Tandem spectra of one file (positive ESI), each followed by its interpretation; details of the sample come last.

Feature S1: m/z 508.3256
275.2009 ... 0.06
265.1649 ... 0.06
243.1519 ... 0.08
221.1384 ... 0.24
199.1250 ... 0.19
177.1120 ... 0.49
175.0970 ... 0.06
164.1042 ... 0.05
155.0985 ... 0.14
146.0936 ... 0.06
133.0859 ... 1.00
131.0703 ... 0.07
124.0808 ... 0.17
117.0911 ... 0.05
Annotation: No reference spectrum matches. No confident formula. Low-mass fragments fit 133.0859 C6H13O3+, 131.0703 C6H11O3+, 117.0911 C6H13O2+. Elutes at 4.4 min.

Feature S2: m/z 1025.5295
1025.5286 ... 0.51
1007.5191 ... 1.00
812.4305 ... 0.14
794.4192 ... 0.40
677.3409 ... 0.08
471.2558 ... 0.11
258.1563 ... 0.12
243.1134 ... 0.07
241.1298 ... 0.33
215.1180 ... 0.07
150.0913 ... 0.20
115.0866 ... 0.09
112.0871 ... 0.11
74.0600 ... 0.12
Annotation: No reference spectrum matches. No confident formula. Neutral losses: H2O to 1007.5191. Low-mass fragments fit 150.0913 C9H12NO+, 115.0866 C5H11N2O+, 74.0600 C3H8NO+. Elutes at 4.5 min.

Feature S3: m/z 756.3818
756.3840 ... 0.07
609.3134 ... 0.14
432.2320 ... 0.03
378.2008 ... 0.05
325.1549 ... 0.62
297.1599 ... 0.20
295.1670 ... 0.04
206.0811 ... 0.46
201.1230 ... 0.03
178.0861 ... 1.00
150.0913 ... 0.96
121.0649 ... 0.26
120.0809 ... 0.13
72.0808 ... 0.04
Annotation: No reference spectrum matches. No confident formula. Low-mass fragments fit 150.0913 C9H12NO+, 121.0649 C8H9O+, 120.0809 C8H10N+. Elutes at 4.5 min.

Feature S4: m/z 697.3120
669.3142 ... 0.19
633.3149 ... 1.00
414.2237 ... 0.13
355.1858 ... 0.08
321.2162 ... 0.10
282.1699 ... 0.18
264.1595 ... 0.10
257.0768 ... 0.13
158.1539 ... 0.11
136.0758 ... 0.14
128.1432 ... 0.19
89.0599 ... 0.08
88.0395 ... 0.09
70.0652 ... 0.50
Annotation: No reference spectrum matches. Ranked ion formulas (unconfirmed): C40H45N2O9+ 0.09. Neutral losses: CO to 669.3142. Low-mass fragments fit 158.1539 C9H20NO+, 136.0758 C8H10NO+, 128.1432 C8H18N+, 89.0599 C4H9O2+, 88.0395 C3H6NO2+, 70.0652 C4H8N+. Elutes at 4.8 min.

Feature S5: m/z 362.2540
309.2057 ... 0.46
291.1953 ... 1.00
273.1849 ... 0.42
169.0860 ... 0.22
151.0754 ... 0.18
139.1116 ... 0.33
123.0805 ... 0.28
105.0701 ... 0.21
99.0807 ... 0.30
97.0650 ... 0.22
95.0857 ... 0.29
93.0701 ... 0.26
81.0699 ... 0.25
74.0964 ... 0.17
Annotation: [M+NH4]+ of C18H32O6; a weak lead is delta14-9-PhytoF, CCC(O)C=CC(O)C1CC(O)C(CCCCCCCC(=O)O)O1 or something close to it. Elutes at 4.6 min.
Chance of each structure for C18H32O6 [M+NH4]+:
- 0.13 delta14-9-PhytoF, CCC(O)C=CC(O)C1CC(O)C(CCCCCCCC(=O)O)O1
- 0.08 delta14-10-PhytoF, CCC(O)C=CC1OC(C(O)CCCCCCCC(=O)O)CC1O
- 0.05 FA 18:2+4O, CCC(O)C1CC(O)C(C=CC(O)CCCCCCCC(=O)O)O1
- 0.04 CCCCCC1OC(C(O)C=CC(O)CCCCC(=O)O)CC1O (in silico)
- 0.03 delta10-13-PhytoF, CCC1OC(C(O)C=CC(O)CCCCCCCC(=O)O)CC1O
- 0.67 none of these
Peaks:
- 81.0699 = C6H9+
- 93.0701 = C7H9+
- 95.0857 = C7H11+
- 97.0650 = C6H9O+
- 99.0807 = C6H11O+
- 105.0701 = C8H9+
- 123.0805 = C8H11O+
- 139.1116 = C9H15O+
- 151.0754 = C9H11O2+
- 169.0860 = C9H13O3+ loss of C9H23NO3
- 273.1849 = C18H25O2+ loss of H11NO4
- 291.1953 = C18H27O3+ loss of H9NO3
- 309.2057 = C18H29O4+ loss of 2 H2O + NH3

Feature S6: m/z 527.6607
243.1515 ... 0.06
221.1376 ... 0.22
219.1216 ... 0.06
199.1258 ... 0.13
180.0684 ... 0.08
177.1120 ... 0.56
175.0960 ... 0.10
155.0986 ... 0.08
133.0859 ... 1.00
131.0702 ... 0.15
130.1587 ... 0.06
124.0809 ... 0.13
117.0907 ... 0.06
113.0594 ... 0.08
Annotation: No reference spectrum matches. No confident formula. Low-mass fragments fit 133.0859 C6H13O3+, 130.1587 C8H20N+. Elutes at 4.5 min.

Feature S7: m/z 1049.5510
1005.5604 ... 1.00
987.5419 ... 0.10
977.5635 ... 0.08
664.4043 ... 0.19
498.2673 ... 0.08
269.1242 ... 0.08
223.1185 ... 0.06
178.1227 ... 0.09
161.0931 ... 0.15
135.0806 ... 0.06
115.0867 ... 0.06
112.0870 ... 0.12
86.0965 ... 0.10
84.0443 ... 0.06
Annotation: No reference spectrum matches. No confident formula. Neutral losses: CO2 to 1005.5604. Low-mass fragments fit 135.0806 C9H11O+, 115.0867 C5H11N2O+, 112.0870 C5H10N3+, 86.0965 C5H12N+, 84.0443 C4H6NO+. Elutes at 4.8 min.

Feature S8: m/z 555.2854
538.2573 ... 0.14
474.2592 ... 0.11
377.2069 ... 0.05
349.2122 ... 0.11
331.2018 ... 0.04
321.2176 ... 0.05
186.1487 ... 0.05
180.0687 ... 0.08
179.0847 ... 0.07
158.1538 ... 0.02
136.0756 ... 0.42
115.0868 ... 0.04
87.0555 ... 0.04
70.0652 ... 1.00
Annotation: Best ion formula, uncertain: C26H43N4O7S+. Elutes at 4.7 min.
Peaks:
- 70.0652 = C4H8N+
- 136.0756 = C8H10NO+
- 180.0687 = C6H14NO3S+
- 186.1487 = C10H20NO2+
- 321.2176 = C18H29N2O3+
- 349.2122 = C19H29N2O4+
- 377.2069 = C20H29N2O5+ loss of C6H14N2O2S
- 474.2592 = C25H36N3O6+ loss of CH7NOS
- 538.2573 = C26H40N3O7S+ loss of NH3

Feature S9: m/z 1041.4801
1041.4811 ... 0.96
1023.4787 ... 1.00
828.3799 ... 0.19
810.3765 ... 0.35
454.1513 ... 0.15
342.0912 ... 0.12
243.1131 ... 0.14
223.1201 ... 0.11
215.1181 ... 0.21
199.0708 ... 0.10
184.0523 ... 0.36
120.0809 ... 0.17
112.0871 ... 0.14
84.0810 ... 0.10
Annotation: Ion formula C49H70ClN10O13+; adduct and structure open. Elutes at 4.9 min.
Peaks:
- 84.0810 = C5H10N+
- 112.0871 = C5H10N3+
- 120.0809 = C8H10N+
- 184.0523 = C9H11ClNO+
- 215.1181 = C13H15N2O+
- 1041.4811 = C49H70ClN10O13+ (precursor)

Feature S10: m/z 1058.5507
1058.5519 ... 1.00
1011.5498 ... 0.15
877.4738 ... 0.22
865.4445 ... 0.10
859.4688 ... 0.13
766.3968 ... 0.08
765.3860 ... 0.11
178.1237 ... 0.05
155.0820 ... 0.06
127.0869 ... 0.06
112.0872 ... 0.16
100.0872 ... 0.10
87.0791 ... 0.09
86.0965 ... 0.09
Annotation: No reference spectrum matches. No confident formula. Low-mass fragments fit 127.0869 C6H11N2O+, 86.0965 C5H12N+. Elutes at 4.6 min.

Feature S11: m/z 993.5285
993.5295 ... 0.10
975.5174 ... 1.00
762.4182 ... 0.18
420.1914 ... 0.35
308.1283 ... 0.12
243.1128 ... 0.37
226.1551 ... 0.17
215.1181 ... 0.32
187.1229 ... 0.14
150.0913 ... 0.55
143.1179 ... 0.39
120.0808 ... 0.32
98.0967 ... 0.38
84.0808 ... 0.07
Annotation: Likely formula C50H72N8O13 ([M+H]+, ion C50H73N8O13+). Likely class: Peptidomimetics. Elutes at 4.7 min.
Chance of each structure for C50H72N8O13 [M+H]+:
- 0.21 CCCCCC(=O)NC(CC(=O)O)C(=O)NC1C(=O)NC(CCCCNC)C(=O)NC2CCC(O)N(C2=O)C(Cc2ccccc2)C(=O)N(C)C(Cc2ccc(O)cc2)C(=O)NC(C(C)C)C(=O)OC1C (in silico)
- 0.79 none of these
Peaks:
- 84.0808 = C5H10N+
- 98.0967 = C6H12N+
- 120.0808 = C8H10N+
- 143.1179 = C7H15N2O+
- 150.0913 = C9H12NO+
- 187.1229 = C12H15N2+
- 215.1181 = C13H15N2O+
- 226.1551 = C11H20N3O2+
- 243.1128 = C14H15N2O2+
- 308.1283 = C19H18NO3+
- 975.5174 = C50H71N8O12+ loss of H2O
- 993.5295 = C50H73N8O13+ (precursor)

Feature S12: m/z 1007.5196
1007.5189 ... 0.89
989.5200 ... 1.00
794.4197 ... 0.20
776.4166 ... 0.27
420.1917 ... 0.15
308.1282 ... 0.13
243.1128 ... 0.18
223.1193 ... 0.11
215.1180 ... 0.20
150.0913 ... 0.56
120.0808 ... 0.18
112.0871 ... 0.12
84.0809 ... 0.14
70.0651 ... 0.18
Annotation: Best ion formula, uncertain: C49H71N10O13+. Elutes at 4.7 min.
Peaks:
- 70.0651 = C4H8N+
- 84.0809 = C5H10N+
- 112.0871 = C5H10N3+
- 120.0808 = C8H10N+
- 150.0913 = C9H12NO+
- 215.1180 = C13H15N2O+
- 223.1193 = C10H15N4O2+
- 243.1128 = C14H15N2O2+
- 1007.5189 = C49H71N10O13+ (precursor)

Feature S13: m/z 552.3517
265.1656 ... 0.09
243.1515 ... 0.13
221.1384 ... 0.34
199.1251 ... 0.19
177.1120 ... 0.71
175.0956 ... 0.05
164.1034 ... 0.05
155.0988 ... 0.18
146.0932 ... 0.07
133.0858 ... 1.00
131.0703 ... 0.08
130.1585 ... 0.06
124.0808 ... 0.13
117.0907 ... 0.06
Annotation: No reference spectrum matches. No confident formula. Low-mass fragments fit 131.0703 C6H11O3+, 130.1585 C8H20N+. Elutes at 4.5 min.

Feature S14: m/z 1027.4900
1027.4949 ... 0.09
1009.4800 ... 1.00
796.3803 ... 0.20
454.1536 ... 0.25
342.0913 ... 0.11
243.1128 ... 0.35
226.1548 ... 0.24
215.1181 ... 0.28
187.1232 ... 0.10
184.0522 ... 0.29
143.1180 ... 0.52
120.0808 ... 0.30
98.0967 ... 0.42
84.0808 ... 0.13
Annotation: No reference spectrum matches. No confident formula. Neutral losses: H2O to 1009.4800. Low-mass fragments fit 143.1180 C7H15N2O+, 120.0808 C8H10N+, 98.0967 C6H12N+, 84.0808 C5H10N+. Elutes at 4.8 min.

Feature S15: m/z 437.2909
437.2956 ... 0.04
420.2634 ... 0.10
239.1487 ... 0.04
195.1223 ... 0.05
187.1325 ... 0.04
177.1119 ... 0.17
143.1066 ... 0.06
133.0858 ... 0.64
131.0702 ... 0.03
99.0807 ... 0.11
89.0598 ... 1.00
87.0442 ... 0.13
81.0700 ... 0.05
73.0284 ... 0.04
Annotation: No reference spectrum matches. Ranked ion formulas (unconfirmed): C25H41O6+ 0.89. Assuming C25H41O6+: fragment formulas: 195.1223 C8H19O5+, 143.1066 C8H15O2+, 99.0807 C6H11O+, 87.0442 C4H7O2+, 81.0700 C6H9+. Elutes at 4.4 min.

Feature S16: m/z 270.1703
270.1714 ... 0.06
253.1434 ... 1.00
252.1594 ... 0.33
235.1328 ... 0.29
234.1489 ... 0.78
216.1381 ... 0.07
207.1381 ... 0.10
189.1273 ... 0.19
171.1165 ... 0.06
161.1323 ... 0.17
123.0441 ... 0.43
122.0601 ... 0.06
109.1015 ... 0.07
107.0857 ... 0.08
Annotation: Likely formula C14H23NO4 ([M+H]+, ion C14H24NO4+). Elutes at 4.4 min.
Peaks:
- 107.0857 = C8H11+ loss of C6H13NO4
- 109.1015 = C8H13+ loss of C6H11NO4
- 122.0601 = C7H8NO+ loss of C7H16O3
- 123.0441 = C7H7O2+ loss of C7H17NO2
- 161.1323 = C12H17+ loss of C2H7NO4
- 171.1165 = C13H15+ loss of CH9NO4
- 189.1273 = C13H17O+ loss of CH7NO3
- 207.1381 = C13H19O2+ loss of CH5NO2
- 216.1381 = C14H18NO+ loss of 3 H2O
- 234.1489 = C14H20NO2+ loss of 2 H2O
- 235.1328 = C14H19O3+ loss of H2O + NH3
- 252.1594 = C14H22NO3+ loss of H2O
- 253.1434 = C14H21O4+ loss of NH3
- 270.1714 = C14H24NO4+ (precursor)

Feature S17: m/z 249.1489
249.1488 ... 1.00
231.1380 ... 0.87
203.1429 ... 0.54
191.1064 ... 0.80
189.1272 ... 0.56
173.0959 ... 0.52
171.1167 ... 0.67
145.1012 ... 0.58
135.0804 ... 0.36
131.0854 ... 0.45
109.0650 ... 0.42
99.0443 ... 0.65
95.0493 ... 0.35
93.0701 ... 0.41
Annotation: Ion formula C15H21O3+; adduct and structure open. This scan alone may not settle the call. Elutes at 4.6 min.
Peaks:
- 93.0701 = C7H9+ loss of C8H12O3
- 95.0493 = C6H7O+ loss of C9H14O2
- 99.0443 = C5H7O2+ loss of C10H14O
- 109.0650 = C7H9O+ loss of C8H12O2
- 131.0854 = C10H11+ loss of C5H10O3
- 135.0804 = C9H11O+ loss of C6H10O2
- 145.1012 = C11H13+ loss of C4H8O3
- 171.1167 = C13H15+ loss of C2H6O3
- 173.0959 = C12H13O+ loss of C3H8O2
- 189.1272 = C13H17O+ loss of C2H4O2
- 191.1064 = C12H15O2+ loss of C3H6O
- 203.1429 = C14H19O+ loss of CH2O2
- 231.1380 = C15H19O2+ loss of H2O
- 249.1488 = C15H21O3+ (precursor)

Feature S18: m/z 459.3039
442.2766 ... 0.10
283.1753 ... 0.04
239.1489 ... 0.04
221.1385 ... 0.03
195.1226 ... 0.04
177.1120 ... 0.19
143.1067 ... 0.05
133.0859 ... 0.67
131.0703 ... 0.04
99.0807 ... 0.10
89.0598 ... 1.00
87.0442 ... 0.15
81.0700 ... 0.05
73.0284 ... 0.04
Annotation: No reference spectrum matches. No confident formula. Low-mass fragments fit 143.1067 C8H15O2+, 133.0859 C6H13O3+, 99.0807 C6H11O+, 89.0598 C4H9O2+, 87.0442 C4H7O2+. Elutes at 4.4 min.

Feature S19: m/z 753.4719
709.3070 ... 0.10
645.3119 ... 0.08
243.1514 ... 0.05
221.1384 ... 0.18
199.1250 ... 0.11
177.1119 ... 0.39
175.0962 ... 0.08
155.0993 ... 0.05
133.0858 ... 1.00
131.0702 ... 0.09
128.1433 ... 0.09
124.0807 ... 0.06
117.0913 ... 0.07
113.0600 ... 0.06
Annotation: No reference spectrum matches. No confident formula. Low-mass fragments fit 128.1433 C8H18N+, 117.0913 C6H13O2+, 113.0600 C6H9O2+. Elutes at 4.4 min.

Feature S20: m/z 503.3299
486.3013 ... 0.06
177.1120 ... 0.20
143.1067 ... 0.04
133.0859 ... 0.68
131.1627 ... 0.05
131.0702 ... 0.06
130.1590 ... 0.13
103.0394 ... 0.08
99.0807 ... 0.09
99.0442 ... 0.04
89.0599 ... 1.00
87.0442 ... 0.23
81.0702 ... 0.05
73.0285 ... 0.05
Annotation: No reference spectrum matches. No confident formula. Low-mass fragments fit 133.0859 C6H13O3+, 130.1590 C8H20N+, 103.0394 C4H7O3+, 99.0807 C6H11O+, 89.0599 C4H9O2+, 87.0442 C4H7O2+, 73.0285 C3H5O2+. Elutes at 4.5 min.

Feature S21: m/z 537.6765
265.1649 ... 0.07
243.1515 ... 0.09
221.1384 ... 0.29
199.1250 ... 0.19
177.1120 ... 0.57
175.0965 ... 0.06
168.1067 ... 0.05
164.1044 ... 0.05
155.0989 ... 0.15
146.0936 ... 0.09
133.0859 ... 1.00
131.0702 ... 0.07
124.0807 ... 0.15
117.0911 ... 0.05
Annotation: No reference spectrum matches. No confident formula. Low-mass fragments fit 133.0859 C6H13O3+, 117.0911 C6H13O2+. Elutes at 4.5 min.

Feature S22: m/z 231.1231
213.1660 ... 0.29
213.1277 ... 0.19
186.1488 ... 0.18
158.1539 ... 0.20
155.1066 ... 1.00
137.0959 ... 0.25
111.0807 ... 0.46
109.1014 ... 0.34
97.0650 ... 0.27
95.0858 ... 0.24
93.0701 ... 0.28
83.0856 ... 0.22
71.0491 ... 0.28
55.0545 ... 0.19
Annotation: Best ion formula, uncertain: C11H19O5+. Elutes at 4.8 min.
Peaks:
- 55.0545 = C4H7+ loss of C7H12O5
- 71.0491 = C4H7O+ loss of C7H12O4
- 83.0856 = C6H11+ loss of C5H8O5
- 93.0701 = C7H9+ loss of C4H10O5
- 95.0858 = C7H11+ loss of C4H8O5
- 97.0650 = C6H9O+ loss of C5H10O4
- 109.1014 = C8H13+ loss of C3H6O5
- 111.0807 = C7H11O+ loss of C4H8O4
- 137.0959 = C9H13O+ loss of C2H6O4
- 155.1066 = C9H15O2+ loss of C2H4O3

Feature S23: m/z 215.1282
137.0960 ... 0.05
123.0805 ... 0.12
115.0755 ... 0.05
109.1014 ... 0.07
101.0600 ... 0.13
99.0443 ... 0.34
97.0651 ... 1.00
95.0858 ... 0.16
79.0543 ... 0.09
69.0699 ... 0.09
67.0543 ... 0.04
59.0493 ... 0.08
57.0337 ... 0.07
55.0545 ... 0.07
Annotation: Likely formula C11H18O4 ([M+H]+, ion C11H19O4+). Elutes at 4.7 min.
Peaks:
- 55.0545 = C4H7+ loss of C7H12O4
- 57.0337 = C3H5O+ loss of C8H14O3
- 59.0493 = C3H7O+ loss of C8H12O3
- 67.0543 = C5H7+ loss of C6H12O4
- 69.0699 = C5H9+ loss of C6H10O4
- 79.0543 = C6H7+ loss of C5H12O4
- 95.0858 = C7H11+ loss of C4H8O4
- 97.0651 = C6H9O+ loss of C5H10O3
- 99.0443 = C5H7O2+ loss of C6H12O2
- 101.0600 = C5H9O2+ loss of C6H10O2
- 109.1014 = C8H13+ loss of C3H6O4
- 115.0755 = C6H11O2+ loss of C5H8O2
- 123.0805 = C8H11O+ loss of C3H8O3
- 137.0960 = C9H13O+ loss of C2H6O3

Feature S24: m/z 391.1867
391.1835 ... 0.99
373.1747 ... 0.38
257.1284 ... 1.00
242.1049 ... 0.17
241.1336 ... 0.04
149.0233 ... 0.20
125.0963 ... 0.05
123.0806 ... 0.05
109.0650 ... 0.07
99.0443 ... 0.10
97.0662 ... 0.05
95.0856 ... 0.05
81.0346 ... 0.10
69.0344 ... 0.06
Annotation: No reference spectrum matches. Ranked ion formulas (unconfirmed): C20H27N2O6+ 0.85. The first would be C20H26N2O6 as [M+H]+. Assuming C20H27N2O6+: fragments: 373.1747 C20H25N2O5+, 257.1284 C15H17N2O2+, 241.1336 C15H17N2O+, 149.0233 C8H5O3+, 125.0963 C8H13O+, 123.0806 C8H11O+, 109.0650 C7H9O+, 99.0443 C5H7O2+, 95.0856 C7H11+, 69.0344 C4H5O+. Neutral losses: H2O to 373.1747. Elutes at 4.6 min.

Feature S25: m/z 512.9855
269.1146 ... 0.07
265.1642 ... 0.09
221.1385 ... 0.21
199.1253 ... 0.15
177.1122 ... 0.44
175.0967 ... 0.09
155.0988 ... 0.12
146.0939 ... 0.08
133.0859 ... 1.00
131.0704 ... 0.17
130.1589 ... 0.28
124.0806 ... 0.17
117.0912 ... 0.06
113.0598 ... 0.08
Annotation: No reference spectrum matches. No confident formula. Low-mass fragments fit 133.0859 C6H13O3+, 131.0704 C6H11O3+, 130.1589 C8H20N+, 117.0912 C6H13O2+, 113.0598 C6H9O2+. Elutes at 4.5 min.

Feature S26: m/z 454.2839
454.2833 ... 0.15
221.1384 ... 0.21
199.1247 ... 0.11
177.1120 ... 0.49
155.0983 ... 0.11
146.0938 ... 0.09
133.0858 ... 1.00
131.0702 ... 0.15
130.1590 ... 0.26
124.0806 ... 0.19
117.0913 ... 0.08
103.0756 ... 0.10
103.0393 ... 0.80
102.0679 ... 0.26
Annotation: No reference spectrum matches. No confident formula. Low-mass fragments fit 131.0702 C6H11O3+, 130.1590 C8H20N+, 117.0913 C6H13O2+, 103.0756 C5H11O2+, 103.0393 C4H7O3+. Elutes at 4.4 min.

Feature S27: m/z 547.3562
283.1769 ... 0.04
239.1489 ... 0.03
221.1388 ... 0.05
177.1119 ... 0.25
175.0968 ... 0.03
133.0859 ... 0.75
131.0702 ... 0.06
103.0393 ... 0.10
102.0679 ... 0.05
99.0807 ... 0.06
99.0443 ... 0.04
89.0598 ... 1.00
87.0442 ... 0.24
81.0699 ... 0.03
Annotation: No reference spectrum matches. No confident formula. Low-mass fragments fit 133.0859 C6H13O3+, 131.0702 C6H11O3+, 103.0393 C4H7O3+, 99.0807 C6H11O+, 89.0598 C4H9O2+, 87.0442 C4H7O2+. Elutes at 4.5 min.

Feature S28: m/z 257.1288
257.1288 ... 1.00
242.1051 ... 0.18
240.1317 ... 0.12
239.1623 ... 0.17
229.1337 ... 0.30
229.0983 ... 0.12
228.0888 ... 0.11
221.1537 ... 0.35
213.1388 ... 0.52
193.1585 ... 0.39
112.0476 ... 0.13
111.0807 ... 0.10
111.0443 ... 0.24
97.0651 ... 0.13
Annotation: Best ion formula, uncertain: C15H17N2O2+. Elutes at 4.7 min.
Peaks:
- 97.0651 = C6H9O+ loss of C9H8N2O
- 111.0443 = C6H7O2+ loss of C9H10N2
- 111.0807 = C7H11O+ loss of C8H6N2O
- 213.1388 = C14H17N2+ loss of CO2
- 228.0888 = C13H12N2O2+•
- 229.0983 = C13H13N2O2+ loss of C2H4
- 229.1337 = C14H17N2O+ loss of CO
- 242.1051 = C14H14N2O2+•
- 257.1288 = C15H17N2O2+ (precursor)

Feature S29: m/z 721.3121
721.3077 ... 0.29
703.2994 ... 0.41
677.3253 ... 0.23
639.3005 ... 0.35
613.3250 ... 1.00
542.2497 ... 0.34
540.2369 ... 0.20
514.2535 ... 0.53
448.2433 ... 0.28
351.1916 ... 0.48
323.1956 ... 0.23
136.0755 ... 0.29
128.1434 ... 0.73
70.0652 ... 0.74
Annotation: Best ion formula, uncertain: C34H49N4O11S+. Elutes at 4.7 min.
Peaks:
- 70.0652 = C4H8N+
- 128.1434 = C8H18N+
- 136.0755 = C8H10NO+
- 323.1956 = C17H27N2O4+
- 351.1916 = C18H27N2O5+
- 639.3005 = C33H43N4O9+ loss of CH6O2S
- 703.2994 = C34H47N4O10S+ loss of H2O
- 721.3077 = C34H49N4O11S+ (precursor)

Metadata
Species named by the depositors: Cyanobacteria
MS platform: Q Exactive
Preparation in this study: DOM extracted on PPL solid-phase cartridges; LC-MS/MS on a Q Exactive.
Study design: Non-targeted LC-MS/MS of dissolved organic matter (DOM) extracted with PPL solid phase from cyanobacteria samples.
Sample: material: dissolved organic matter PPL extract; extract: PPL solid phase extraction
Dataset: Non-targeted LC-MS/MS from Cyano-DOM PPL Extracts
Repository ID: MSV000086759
